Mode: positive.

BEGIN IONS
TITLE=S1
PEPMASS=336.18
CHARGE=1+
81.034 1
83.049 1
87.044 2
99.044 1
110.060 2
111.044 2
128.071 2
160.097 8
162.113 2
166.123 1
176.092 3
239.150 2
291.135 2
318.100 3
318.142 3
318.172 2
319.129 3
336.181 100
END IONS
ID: Small ions: 166.123 C10H16NO+, 162.113 C7H16NO3+, 160.097 C7H14NO3+, 128.071 C6H10NO2+, 111.044 C6H7O2+, 110.060 C6H8NO+, 99.044 C5H7O2+, 87.044 C4H7O2+, 83.049 C5H7O+, 81.034 C5H5O+. RT 117 s.

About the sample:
Source given for the study: environmental samples
Acquired on: Q Exactive
Preparation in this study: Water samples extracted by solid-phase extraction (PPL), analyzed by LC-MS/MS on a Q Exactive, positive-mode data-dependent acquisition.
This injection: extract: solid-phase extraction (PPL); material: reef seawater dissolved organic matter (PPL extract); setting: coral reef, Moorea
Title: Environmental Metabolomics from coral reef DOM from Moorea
